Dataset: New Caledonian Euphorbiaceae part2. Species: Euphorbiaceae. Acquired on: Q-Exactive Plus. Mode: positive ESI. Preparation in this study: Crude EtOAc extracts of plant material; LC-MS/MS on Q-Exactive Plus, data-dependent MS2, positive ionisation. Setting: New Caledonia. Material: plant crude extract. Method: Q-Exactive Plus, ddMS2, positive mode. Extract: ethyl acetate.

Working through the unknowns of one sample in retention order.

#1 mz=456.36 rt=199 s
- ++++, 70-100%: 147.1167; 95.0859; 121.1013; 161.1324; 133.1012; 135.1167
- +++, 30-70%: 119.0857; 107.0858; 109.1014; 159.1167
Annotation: By mass alone: 161.1324 C12H17+, 159.1167 C12H15+, 147.1167 C11H15+, 119.0857 C9H11+, 109.1014 C8H13+, 107.0858 C8H11+, 95.0859 C7H11+. No confident formula. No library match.

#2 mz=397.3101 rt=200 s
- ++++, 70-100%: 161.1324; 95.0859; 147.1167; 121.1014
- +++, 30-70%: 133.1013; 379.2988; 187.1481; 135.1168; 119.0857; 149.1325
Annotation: By mass alone: 161.1324 C12H17+, 149.1325 C11H17+, 147.1167 C11H15+, 119.0857 C9H11+, 95.0859 C7H11+. No confident formula. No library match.

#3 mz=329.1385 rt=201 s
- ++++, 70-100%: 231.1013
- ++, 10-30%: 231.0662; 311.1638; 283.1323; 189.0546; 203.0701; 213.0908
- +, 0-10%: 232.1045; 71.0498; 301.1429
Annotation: By mass alone: 71.0498 C4H7O+. No confident formula. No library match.

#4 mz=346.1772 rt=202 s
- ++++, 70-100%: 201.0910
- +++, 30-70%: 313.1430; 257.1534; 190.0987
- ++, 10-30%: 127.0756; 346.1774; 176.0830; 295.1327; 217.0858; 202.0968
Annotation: By mass alone: 127.0756 C7H11O2+. No confident formula. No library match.

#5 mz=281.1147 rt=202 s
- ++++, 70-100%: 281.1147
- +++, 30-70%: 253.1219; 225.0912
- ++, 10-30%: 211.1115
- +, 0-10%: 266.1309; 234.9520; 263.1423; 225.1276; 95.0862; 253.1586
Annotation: By mass alone: 95.0862 C7H11+. No confident formula. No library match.

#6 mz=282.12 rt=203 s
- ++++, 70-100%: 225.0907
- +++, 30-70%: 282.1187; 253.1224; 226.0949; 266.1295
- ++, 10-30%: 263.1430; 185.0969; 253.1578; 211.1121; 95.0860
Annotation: By mass alone: 95.0860 C7H11+. No confident formula. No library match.

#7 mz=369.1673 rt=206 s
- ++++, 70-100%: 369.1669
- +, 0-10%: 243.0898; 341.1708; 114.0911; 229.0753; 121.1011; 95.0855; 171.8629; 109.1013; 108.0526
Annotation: By mass alone: 109.1013 C8H13+, 95.0855 C7H11+. No confident formula. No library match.

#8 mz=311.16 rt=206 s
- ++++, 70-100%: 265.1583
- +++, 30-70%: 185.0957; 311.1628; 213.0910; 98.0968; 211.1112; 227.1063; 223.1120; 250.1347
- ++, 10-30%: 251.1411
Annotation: By mass alone: 98.0968 C6H12N+. No confident formula. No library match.

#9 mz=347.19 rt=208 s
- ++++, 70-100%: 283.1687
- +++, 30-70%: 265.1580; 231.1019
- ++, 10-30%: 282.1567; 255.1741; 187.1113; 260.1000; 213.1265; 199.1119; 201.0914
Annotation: No confident formula. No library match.

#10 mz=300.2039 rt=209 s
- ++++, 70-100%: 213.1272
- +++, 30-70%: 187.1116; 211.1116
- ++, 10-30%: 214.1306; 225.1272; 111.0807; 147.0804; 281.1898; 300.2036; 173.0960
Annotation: Ion formula C20H27O2+; adduct and structure open. What was isolated is the M+1 isotope of that ion. Estimated probability 0.96.

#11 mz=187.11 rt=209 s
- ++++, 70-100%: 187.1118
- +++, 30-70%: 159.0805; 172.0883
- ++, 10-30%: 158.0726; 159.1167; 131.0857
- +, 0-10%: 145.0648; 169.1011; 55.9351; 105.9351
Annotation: By mass alone: 169.1011 C13H13+, 159.1167 C12H15+, 131.0857 C10H11+. No confident formula. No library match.

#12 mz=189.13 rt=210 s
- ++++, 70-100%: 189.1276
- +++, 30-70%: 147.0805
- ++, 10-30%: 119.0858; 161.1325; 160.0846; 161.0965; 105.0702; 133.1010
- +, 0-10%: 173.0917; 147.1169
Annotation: No confident formula. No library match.

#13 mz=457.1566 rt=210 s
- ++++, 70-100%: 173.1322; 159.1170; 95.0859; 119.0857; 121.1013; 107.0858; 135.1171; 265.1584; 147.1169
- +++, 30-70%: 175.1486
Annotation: By mass alone: 173.1322 C13H17+, 159.1170 C12H15+, 147.1169 C11H15+, 119.0857 C9H11+, 107.0858 C8H11+, 95.0859 C7H11+. No confident formula. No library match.

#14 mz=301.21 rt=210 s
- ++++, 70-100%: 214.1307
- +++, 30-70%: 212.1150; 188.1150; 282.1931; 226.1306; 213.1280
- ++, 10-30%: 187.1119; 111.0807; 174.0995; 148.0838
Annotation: No confident formula. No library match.

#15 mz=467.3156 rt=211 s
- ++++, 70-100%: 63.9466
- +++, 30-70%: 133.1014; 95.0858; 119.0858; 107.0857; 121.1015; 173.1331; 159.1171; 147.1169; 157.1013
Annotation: By mass alone: 173.1331 C13H17+, 159.1171 C12H15+, 157.1013 C12H13+, 147.1169 C11H15+, 119.0858 C9H11+, 107.0857 C8H11+, 95.0858 C7H11+. No confident formula. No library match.

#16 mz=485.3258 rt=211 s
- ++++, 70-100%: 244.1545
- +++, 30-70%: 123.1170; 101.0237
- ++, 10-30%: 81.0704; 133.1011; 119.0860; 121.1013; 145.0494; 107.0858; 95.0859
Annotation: By mass alone: 119.0860 C9H11+, 107.0858 C8H11+, 101.0237 C4H5O3+, 95.0859 C7H11+, 81.0704 C6H9+. No confident formula. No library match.

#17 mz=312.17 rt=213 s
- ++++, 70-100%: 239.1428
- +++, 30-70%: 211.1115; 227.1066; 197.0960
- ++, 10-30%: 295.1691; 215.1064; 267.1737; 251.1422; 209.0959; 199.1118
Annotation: No confident formula. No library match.

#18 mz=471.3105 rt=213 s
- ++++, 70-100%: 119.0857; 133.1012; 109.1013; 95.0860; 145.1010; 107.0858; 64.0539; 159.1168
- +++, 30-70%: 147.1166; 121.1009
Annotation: By mass alone: 159.1168 C12H15+, 147.1166 C11H15+, 145.1010 C11H13+, 119.0857 C9H11+, 109.1013 C8H13+, 107.0858 C8H11+, 95.0860 C7H11+. No confident formula. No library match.

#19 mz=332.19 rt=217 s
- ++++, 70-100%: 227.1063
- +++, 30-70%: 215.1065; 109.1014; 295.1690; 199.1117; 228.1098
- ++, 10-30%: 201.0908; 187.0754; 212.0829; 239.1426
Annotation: By mass alone: 109.1014 C8H13+. No confident formula. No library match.

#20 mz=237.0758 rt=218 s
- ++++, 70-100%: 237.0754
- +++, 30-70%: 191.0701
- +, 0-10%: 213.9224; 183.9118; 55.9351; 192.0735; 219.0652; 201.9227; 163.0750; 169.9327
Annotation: No confident formula. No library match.

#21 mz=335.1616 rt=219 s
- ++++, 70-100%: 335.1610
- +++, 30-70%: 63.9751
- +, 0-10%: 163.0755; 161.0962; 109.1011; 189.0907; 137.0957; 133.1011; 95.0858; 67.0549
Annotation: By mass alone: 109.1011 C8H13+, 95.0858 C7H11+, 67.0549 C5H7+. No confident formula. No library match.

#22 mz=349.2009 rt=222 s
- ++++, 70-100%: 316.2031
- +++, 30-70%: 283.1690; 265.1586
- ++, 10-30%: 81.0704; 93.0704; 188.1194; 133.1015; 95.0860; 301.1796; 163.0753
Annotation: By mass alone: 95.0860 C7H11+, 93.0704 C7H9+, 81.0704 C6H9+. No confident formula. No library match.

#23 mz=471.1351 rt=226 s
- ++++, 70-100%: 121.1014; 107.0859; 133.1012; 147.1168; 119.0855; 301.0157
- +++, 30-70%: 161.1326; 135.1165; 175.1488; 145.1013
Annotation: By mass alone: 161.1326 C12H17+, 147.1168 C11H15+, 145.1013 C11H13+, 119.0855 C9H11+, 107.0859 C8H11+. No confident formula. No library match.

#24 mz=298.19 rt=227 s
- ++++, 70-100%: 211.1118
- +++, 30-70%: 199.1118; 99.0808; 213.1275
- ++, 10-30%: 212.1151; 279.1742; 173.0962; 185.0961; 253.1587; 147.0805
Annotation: Probably not a sample metabolite as such: calcium adduct ion, CaC12H31N2O2Na+. Estimated probability 0.51.

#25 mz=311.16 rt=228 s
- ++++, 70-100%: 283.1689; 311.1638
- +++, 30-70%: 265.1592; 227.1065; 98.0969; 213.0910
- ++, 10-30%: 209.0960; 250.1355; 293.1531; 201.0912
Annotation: By mass alone: 98.0969 C6H12N+. No confident formula. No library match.

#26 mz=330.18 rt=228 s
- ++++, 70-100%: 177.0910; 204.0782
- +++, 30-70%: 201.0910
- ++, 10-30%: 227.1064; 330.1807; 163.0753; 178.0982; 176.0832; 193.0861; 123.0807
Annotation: Probably not a sample metabolite as such: calcium adduct ion, CaC12H31N2O4Na+. Estimated probability 0.54.

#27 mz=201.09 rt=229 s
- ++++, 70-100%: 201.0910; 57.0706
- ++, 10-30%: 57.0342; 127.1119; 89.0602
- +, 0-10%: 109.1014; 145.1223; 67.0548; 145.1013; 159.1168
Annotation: By mass alone: 145.1013 C11H13+, 127.1119 C8H15O+, 109.1014 C8H13+, 67.0548 C5H7+, 57.0706 C4H9+, 57.0342 C3H5O+. No confident formula. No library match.

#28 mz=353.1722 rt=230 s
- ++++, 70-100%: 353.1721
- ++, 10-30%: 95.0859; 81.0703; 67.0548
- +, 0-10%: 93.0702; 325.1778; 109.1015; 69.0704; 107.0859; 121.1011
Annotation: By mass alone: 109.1015 C8H13+, 107.0859 C8H11+, 95.0859 C7H11+, 93.0702 C7H9+, 81.0703 C6H9+, 69.0704 C5H9+, 67.0548 C5H7+. No confident formula. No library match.

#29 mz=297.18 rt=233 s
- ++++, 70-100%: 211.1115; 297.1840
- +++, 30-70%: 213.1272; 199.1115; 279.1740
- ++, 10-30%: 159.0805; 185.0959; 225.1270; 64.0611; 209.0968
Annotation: No confident formula. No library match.

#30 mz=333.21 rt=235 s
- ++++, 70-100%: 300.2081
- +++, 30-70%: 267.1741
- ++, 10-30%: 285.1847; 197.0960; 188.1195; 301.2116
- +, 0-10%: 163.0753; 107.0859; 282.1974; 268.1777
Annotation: Probably not a sample metabolite as such: calcium adduct ion, CaC16H36NOCl+. Estimated probability 0.57.
